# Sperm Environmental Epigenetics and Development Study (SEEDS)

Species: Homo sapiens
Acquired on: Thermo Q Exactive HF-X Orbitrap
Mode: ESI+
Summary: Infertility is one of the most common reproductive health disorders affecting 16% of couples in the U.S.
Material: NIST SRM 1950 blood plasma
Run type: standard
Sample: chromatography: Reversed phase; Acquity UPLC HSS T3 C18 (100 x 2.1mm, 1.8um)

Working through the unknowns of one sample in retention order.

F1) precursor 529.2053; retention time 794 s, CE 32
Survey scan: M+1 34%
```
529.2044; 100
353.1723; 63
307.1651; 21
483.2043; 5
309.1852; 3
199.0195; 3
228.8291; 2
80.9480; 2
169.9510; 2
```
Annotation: Tentative composition C26H34NaO10+. This scan alone may not settle the call. (p = 0.81).
Peak assignments: 309.1852: C21H25O2+; 353.1723: C20H26NaO4+; 529.2044: precursor

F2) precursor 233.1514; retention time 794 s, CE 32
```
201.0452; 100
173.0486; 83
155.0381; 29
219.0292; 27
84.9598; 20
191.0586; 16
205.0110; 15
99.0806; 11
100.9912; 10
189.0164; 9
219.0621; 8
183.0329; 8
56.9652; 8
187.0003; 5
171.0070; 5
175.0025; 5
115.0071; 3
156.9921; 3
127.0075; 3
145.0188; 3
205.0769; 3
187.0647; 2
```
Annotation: The ion is C13H22NaO2+. Another ion of the same compound would help confirm this. Much of the strong signal is not assigned to this ion. The spectrum may be mixed.

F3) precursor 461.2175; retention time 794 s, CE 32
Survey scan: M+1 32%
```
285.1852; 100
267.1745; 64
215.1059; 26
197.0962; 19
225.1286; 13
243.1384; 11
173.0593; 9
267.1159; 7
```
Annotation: Likely formula C25H32O8 ([M+H]+, ion C25H33O8+). (p = 0.88).
Peak assignments: 173.0593: C11H9O2+; 197.0962: C14H13O+; 215.1059: C14H15O2+; 225.1286: C16H17O+; 243.1384: C16H19O2+; 267.1745: C19H23O+; 285.1852: C19H25O2+

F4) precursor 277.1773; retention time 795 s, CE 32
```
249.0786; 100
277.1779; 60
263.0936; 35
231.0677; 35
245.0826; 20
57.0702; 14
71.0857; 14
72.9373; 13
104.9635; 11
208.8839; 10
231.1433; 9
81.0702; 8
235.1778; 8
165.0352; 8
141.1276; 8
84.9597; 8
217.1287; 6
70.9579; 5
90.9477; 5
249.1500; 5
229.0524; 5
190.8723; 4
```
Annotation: Likely inorganic or metal-containing ion. This scan alone may not settle the call. (p = 0.78) The spectrum may be mixed.

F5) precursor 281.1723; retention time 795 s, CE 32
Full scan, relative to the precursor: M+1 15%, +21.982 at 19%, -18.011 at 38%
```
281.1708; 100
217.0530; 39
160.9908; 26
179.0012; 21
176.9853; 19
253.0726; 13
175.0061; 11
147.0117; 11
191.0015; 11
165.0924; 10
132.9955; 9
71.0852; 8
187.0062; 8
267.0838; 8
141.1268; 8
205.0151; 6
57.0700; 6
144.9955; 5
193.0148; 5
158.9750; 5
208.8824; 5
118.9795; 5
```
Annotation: Small ions: 71.0852 C5H11+, 57.0700 C4H9+.

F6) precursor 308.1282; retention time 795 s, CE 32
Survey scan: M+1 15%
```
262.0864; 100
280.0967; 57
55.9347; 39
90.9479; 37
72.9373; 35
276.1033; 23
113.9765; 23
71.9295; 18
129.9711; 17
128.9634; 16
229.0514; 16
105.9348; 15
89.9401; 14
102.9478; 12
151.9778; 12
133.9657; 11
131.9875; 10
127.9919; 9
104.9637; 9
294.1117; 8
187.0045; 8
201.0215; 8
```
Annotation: Likely iron adduct ion: FeC12H28O5+. (p = 0.92)

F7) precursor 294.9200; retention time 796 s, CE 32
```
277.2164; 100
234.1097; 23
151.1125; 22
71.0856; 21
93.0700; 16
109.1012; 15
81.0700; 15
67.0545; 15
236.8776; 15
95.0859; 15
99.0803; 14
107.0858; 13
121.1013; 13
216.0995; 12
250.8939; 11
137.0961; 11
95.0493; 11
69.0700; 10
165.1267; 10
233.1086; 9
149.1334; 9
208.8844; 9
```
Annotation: Likely inorganic or metal-containing ion. This scan alone may not settle the call. (p = 0.78) The spectrum may be mixed.

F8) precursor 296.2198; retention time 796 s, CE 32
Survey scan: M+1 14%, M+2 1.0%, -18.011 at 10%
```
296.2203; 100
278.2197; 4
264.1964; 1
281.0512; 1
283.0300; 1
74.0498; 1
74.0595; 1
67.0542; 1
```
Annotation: Likely inorganic or metal-containing ion. This scan alone may not settle the call. (p = 0.78)

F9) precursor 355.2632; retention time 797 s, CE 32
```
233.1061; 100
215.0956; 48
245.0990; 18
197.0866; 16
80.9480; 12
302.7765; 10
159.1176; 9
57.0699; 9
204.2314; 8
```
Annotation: The ion is C24H35O2+. This scan alone may not settle the call. The spectrum may be mixed.

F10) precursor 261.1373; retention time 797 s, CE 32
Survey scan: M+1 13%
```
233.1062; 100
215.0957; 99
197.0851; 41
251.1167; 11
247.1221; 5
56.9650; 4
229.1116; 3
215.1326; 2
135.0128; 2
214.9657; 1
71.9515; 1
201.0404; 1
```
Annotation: Likely metal adduct ion. (p = 0.74)

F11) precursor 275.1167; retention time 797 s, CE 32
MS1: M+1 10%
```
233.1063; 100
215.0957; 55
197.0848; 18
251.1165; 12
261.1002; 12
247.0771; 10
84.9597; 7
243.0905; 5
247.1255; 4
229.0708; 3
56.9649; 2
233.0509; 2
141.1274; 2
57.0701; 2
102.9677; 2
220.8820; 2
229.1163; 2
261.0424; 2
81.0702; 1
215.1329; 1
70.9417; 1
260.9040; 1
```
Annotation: Losses from the precursor: C2H2O to 233.1063, C2H4O2 to 215.0957.

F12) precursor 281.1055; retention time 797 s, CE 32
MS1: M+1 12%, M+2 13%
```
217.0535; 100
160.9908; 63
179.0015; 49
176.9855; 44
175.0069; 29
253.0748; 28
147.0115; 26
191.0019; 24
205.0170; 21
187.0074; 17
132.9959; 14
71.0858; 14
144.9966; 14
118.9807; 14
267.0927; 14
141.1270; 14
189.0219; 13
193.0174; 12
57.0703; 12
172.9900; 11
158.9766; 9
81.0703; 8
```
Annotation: Candidate ion formulas, none certain: C11H21O6S+, score 0.26. Losses from the precursor: C2H4 to 253.0748. Small ions: 81.0703 C6H9+, 71.0858 C5H11+, 57.0703 C4H9+.

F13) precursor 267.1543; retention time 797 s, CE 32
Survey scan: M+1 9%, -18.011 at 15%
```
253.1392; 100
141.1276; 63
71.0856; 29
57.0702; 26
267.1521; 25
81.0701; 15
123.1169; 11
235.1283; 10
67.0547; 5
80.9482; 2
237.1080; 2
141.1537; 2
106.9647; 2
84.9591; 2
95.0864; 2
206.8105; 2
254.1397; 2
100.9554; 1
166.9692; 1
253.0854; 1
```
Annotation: Candidate ion formulas, none certain: C10H23N2O6+, score 0.41. Losses from the precursor: CH4O to 235.1283. Small ions: 141.1276 C9H17O+, 123.1169 C9H15+, 81.0701 C6H9+, 71.0856 C5H11+, 67.0547 C5H7+, 57.0702 C4H9+.

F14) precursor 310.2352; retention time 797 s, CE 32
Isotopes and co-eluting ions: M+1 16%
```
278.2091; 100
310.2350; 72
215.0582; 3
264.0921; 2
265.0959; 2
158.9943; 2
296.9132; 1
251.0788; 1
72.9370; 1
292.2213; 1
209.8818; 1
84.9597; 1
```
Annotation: Tentatively Lauryl diethanolamide, CCCCCCCCCCCC(=O)N(CCO)CCO or a related isomer (C16H33NO3, [M+Na]+). Another ion of the same compound would help confirm this. (p = 0.58).
Peak assignments: 278.2091: C15H29NNaO2+ (loss of CH4O); 310.2350: precursor

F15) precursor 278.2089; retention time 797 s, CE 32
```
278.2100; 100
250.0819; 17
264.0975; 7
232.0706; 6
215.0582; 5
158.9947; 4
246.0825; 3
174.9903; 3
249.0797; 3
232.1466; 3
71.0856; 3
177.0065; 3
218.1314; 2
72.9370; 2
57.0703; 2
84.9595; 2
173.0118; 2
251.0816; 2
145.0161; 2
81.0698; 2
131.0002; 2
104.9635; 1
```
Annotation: The ion is C15H29NNaO2+. Another ion of the same compound would help confirm this. The spectrum may be mixed.

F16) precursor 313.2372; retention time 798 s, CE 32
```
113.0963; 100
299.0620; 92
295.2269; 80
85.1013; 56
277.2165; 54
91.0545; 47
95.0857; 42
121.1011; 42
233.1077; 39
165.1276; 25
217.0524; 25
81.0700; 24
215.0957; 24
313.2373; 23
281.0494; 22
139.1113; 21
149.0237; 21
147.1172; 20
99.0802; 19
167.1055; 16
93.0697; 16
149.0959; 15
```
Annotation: Losses from the precursor: H2O to 295.2269, 2 H2O to 277.2165. Small ions: 165.1276 C11H17O+, 121.1011 C9H13+, 113.0963 C7H13O+, 99.0802 C6H11O+, 95.0857 C7H11+, 93.0697 C7H9+, 91.0545 C7H7+, 85.1013 C6H13+, 81.0700 C6H9+. The spectrum may be mixed.

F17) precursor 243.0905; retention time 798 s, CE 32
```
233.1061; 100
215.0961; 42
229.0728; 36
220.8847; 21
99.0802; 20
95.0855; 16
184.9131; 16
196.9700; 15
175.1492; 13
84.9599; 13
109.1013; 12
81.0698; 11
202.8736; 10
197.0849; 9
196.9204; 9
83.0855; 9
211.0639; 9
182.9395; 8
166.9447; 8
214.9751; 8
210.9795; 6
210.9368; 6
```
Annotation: Losses from the precursor: CO to 215.0961. Small ions: 109.1013 C8H13+, 99.0802 C6H11O+, 95.0855 C7H11+, 83.0855 C6H11+, 81.0698 C6H9+. The spectrum may be mixed.

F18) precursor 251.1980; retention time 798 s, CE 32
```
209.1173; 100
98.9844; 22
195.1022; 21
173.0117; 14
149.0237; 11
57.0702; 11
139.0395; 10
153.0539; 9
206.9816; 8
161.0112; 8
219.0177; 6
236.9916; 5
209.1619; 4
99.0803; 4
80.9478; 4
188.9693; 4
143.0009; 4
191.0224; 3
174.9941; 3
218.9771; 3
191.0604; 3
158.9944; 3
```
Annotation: Small ions: 57.0702 C4H9+. The spectrum may be mixed.

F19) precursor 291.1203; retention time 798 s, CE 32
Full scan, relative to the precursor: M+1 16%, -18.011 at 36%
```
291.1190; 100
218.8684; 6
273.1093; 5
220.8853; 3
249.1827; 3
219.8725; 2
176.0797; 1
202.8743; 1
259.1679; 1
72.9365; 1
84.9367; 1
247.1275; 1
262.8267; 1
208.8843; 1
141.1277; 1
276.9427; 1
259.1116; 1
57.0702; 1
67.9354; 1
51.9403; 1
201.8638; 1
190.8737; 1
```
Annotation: Tentative composition C14H20NaO5+. Another ion of the same compound would help confirm this.

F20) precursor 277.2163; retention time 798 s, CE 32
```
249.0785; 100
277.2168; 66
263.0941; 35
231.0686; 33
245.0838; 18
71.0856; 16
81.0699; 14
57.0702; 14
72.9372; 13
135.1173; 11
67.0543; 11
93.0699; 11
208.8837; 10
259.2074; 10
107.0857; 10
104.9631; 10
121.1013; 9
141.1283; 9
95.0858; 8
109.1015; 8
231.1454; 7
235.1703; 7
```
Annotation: The ion is C18H29O2+. Much of the strong signal is not assigned to this ion. The spectrum may be mixed.

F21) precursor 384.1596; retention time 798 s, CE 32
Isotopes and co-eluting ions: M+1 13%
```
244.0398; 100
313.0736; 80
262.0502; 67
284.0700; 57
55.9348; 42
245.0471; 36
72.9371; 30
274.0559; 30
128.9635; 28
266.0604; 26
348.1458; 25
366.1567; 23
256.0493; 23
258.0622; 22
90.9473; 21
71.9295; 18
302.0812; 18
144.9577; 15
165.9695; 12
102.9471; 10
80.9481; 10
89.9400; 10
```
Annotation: Likely iron adduct ion: FeC18H32O5+. (p = 0.64)

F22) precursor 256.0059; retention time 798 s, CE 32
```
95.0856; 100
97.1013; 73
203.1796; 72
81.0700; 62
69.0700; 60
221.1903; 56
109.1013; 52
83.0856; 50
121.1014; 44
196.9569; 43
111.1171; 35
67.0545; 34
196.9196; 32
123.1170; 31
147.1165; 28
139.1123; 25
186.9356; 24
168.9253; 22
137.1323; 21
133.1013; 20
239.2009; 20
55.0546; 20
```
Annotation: Likely inorganic or metal-containing ion. This scan alone may not settle the call. (p = 0.78) The spectrum may be mixed.
